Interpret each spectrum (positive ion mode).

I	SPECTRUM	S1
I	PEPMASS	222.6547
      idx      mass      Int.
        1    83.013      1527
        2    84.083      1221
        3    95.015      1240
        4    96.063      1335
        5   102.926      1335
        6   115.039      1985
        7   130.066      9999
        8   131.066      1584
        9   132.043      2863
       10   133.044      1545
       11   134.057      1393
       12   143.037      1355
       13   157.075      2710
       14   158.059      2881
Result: No formula scored well. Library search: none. It comes off at 0.8 min.

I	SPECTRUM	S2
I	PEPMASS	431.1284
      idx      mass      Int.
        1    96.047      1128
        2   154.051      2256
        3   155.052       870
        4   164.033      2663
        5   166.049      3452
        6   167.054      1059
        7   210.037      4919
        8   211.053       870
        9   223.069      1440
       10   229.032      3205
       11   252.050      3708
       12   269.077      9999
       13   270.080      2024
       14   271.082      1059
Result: Neutral losses: C6H10O5 to 269.077. Fragments with one fitting formula: 154.051 C7H8NO3+. No formula scored well. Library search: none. It comes off at 1.7 min.

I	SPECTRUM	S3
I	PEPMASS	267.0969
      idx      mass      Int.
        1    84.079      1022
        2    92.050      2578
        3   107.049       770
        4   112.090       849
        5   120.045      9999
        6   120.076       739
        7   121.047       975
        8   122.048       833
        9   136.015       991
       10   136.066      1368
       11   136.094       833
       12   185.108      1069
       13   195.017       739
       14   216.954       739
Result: Likely formula C12H14N2O5 ([M+H]+, ion C12H15N2O5+). (p = 0.84). It comes off at 2.1 min.
Possible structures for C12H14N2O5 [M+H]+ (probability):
Aminobenzoyl-glutamate, Nc1ccc(C(=O)NC(CCC(=O)O)C(=O)O)cc1 (36%)
not listed (64%)
Peak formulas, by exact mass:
92.050: C6H6N+
107.049: C7H7O+
120.045: C7H6NO+

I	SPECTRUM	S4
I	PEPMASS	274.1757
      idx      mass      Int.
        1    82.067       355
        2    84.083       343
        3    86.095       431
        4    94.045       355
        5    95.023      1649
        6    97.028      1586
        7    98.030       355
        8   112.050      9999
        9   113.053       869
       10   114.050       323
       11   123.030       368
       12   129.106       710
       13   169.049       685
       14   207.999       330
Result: Fragments with one fitting formula: 112.050 C4H6N3O+. No formula scored well. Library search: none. It comes off at 2.2 min.

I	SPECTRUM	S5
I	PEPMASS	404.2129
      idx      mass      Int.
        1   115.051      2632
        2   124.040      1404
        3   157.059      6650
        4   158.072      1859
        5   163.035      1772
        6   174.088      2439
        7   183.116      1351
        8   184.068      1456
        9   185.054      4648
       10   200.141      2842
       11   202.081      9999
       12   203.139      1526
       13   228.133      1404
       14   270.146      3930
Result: Likely formula C16H29N5O7 ([M+H]+, ion C16H30N5O7+). (p = 0.93). It comes off at 2.5 min.
Possible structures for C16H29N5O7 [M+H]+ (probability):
CC(C)CC(NC(=O)C(CC(N)=O)NC(=O)C(N)CO)C(=O)NC(C)C(=O)O (in silico) (12%)
CCC(C)C(NC(=O)C(CC(N)=O)NC(=O)C(N)CO)C(=O)NC(C)C(=O)O (in silico) (4%)
not listed (84%)
Peak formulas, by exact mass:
124.040: C6H6NO2+
158.072: C11H10O+•
163.035: C4H7N2O5+
174.088: C6H12N3O3+
203.139: C9H19N2O3+
228.133: C10H18N3O3+

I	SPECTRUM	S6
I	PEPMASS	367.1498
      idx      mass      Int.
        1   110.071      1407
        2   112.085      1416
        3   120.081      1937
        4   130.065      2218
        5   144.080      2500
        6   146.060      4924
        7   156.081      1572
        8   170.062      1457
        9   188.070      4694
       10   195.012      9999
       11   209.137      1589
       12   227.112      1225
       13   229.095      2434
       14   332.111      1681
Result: Likely formula C17H22N2O7 ([M+H]+, ion C17H23N2O7+). (p = 0.81). It comes off at 3.5 min.
Possible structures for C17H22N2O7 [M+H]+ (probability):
1-beta-D-Glucopyranosyl-L-tryptophan, NC(Cc1cn(C2OC(CO)C(O)C(O)C2O)c2ccccc12)C(=O)O (34%)
not listed (66%)
Peak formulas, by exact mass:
120.081: C8H10N+
130.065: C9H8N+
144.080: C10H10N+
146.060: C9H8NO+
156.081: C11H10N+
188.070: C11H10NO2+
229.095: C13H13N2O2+
332.111: C17H18NO6+

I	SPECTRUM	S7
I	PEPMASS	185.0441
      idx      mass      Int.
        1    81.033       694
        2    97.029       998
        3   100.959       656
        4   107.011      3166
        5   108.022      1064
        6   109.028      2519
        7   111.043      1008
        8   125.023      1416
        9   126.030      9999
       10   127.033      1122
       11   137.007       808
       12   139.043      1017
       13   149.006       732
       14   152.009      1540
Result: Composition C8H9O5+; not identified further. This scan alone may not settle the call. (p = 0.94). It comes off at 3.5 min.
Possible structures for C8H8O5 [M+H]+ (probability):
4-O-methylgallic acid, COc1c(O)cc(C(=O)O)cc1O (29%)
3-O-methylgallic acid, COc1cc(C(=O)O)cc(O)c1O (19%)
COC1=CC(O)(C(=O)O)C(=O)C=C1 (3%)
not listed (49%)
Peak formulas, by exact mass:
81.033: C5H5O+
97.029: C5H5O2+
109.028: C6H5O2+
111.043: C6H7O2+
125.023: C6H5O3+
126.030: C6H6O3+•
152.009: C7H4O4+•

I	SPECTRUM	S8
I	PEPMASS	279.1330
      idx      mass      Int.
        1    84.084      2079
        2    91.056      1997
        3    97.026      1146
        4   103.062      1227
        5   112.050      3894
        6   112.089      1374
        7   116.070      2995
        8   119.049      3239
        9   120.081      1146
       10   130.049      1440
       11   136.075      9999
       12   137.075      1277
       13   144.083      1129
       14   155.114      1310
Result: Fragments with one fitting formula: 120.081 C8H10N+, 116.070 C5H10NO2+. No formula scored well. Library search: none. It comes off at 3.5 min.

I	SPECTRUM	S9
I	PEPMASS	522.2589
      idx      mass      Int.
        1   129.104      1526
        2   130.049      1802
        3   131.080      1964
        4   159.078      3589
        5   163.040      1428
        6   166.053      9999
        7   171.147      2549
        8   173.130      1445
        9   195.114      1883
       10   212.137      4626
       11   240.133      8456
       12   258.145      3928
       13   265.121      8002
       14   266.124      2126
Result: Likely formula C21H39N5O8S ([M+H]+, ion C21H40N5O8S+). (p = 0.89). It comes off at 3.7 min.
Peak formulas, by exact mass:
130.049: C5H8NO3+
163.040: C9H7O3+
166.053: C5H12NO3S+
195.114: C10H15N2O2+
240.133: C11H18N3O3+
258.145: C11H20N3O4+

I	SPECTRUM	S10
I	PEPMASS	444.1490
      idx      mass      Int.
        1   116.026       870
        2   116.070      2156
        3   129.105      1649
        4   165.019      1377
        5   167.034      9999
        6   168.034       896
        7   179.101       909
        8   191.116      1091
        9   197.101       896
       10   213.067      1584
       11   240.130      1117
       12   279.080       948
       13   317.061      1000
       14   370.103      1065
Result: Fragments with one fitting formula: 116.070 C5H10NO2+. No formula scored well. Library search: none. It comes off at 3.8 min.

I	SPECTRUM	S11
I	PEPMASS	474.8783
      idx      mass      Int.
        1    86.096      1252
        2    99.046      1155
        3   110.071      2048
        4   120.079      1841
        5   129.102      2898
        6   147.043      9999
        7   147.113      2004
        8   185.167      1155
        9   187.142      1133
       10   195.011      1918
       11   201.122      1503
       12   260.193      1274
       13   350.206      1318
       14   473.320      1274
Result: Fragments with one fitting formula: 86.096 C5H12N+. No formula scored well. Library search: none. It comes off at 4.1 min.

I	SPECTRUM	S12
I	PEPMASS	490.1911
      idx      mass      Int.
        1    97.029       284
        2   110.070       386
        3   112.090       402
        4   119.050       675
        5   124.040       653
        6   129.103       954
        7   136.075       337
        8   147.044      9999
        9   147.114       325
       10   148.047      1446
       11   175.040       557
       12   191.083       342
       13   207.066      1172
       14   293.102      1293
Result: Best ion formula, uncertain: C21H32NO12+. This ion alone may not settle the call. (p = 0.68). It comes off at 4.2 min.
Peak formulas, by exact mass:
119.050: C8H7O+
147.044: C9H7O2+
207.066: C11H11O4+
293.102: C15H17O6+

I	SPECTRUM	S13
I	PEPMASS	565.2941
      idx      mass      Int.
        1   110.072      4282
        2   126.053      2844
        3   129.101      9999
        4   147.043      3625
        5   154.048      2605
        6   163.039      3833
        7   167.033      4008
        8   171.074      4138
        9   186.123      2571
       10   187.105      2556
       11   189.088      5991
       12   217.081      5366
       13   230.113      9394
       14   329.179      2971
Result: No formula scored well. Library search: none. It comes off at 4.4 min.

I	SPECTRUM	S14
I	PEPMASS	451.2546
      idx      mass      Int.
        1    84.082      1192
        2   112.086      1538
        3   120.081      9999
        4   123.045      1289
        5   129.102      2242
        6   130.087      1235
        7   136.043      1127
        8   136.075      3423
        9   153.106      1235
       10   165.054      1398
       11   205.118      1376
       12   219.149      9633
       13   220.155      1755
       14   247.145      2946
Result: Best ion formula, uncertain: C22H35N4O6+. (p = 0.55). It comes off at 4.5 min.
Peak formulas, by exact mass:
112.086: C5H10N3+
120.081: C8H10N+
136.075: C8H10NO+
165.054: C9H9O3+
205.118: C8H17N2O4+
219.149: C13H19N2O+
247.145: C14H19N2O2+

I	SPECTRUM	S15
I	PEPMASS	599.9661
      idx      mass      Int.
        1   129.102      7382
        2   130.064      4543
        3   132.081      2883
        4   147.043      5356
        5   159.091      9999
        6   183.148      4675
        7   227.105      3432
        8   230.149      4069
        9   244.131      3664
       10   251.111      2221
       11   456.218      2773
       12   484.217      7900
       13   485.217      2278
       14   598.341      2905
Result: Fragments with one fitting formula: 159.091 C10H11N2+, 132.081 C9H10N+. Commonly read as 159.091 (tryptophan immonium), though other structures fit. No formula scored well. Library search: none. It comes off at 4.6 min.

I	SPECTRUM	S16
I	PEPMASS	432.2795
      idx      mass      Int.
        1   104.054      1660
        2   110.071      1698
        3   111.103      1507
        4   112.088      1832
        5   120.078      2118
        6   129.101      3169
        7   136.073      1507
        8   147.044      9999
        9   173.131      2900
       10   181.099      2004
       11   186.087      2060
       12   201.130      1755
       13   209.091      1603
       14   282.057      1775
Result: No formula scored well. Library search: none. It comes off at 4.6 min.

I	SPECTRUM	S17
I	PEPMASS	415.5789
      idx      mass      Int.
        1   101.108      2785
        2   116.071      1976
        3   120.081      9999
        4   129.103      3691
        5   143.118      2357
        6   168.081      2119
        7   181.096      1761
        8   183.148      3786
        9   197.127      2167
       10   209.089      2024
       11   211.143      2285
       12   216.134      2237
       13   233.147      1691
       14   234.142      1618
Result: Fragments with one fitting formula: 120.081 C8H10N+, 116.071 C5H10NO2+, 101.108 C5H13N2+. Commonly read as 120.081 (phenylalanine immonium), though other structures fit. No formula scored well. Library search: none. It comes off at 4.9 min.

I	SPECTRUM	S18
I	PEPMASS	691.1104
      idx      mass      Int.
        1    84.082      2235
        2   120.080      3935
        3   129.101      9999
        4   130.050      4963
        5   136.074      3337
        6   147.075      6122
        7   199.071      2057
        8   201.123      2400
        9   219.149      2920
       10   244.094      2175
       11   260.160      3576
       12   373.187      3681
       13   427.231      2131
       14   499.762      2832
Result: Fragments with one fitting formula: 147.075 C5H11N2O3+, 130.050 C5H8NO3+, 120.080 C8H10N+. Commonly read as 120.080 (phenylalanine immonium), though other structures fit. No formula scored well. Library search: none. It comes off at 5.6 min.

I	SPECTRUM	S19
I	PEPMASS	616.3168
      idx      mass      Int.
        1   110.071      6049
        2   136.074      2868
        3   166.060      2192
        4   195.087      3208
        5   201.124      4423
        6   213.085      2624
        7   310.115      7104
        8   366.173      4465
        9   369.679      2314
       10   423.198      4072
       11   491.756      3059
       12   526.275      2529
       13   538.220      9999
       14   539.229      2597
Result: No formula scored well. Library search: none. It comes off at 5.6 min.

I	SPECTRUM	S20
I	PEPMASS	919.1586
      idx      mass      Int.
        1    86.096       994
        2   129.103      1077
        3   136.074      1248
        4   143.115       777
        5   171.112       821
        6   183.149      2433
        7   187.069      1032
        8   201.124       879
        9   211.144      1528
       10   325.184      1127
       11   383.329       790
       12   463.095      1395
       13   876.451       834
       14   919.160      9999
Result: Fragments with one fitting formula: 86.096 C5H12N+. Commonly read as 86.096 (leucine or isoleucine immonium), though other structures fit. No formula scored well. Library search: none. It comes off at 6.0 min.

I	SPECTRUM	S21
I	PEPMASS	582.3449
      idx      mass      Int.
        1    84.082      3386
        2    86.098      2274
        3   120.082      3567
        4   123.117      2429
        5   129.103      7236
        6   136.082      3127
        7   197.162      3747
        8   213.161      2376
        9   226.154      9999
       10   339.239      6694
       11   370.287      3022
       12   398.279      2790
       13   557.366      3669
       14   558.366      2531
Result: Fragments with one fitting formula: 123.117 C9H15+. No formula scored well. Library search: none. It comes off at 6.3 min.

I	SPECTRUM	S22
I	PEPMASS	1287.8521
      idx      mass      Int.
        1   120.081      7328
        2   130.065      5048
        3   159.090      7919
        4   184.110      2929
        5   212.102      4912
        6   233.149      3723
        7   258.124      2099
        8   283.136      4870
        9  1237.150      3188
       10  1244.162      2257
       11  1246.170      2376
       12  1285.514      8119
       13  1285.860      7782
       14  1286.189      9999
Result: Fragments with one fitting formula: 130.065 C9H8N+, 120.081 C8H10N+. Commonly read as 130.065 (indole methylene), 120.081 (phenylalanine immonium), though other structures fit. No formula scored well. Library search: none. It comes off at 6.5 min.

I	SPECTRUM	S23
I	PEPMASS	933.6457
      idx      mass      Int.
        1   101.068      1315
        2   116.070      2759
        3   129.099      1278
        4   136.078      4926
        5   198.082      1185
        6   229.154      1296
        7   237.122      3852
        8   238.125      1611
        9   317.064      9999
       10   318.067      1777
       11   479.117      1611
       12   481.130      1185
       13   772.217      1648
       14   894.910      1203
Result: Fragments with one fitting formula: 116.070 C5H10NO2+. No formula scored well. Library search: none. It comes off at 6.9 min.

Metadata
Sample origin: Solanum tuberosum
Instrument: maXis Impact
Preparation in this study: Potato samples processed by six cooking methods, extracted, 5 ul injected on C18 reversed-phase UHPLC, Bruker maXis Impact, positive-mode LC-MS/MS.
Flesh color: Purple
Strain: Purple Majesty
Treatment: Baked
Method: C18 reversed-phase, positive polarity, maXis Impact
Material: potato tuber
Study: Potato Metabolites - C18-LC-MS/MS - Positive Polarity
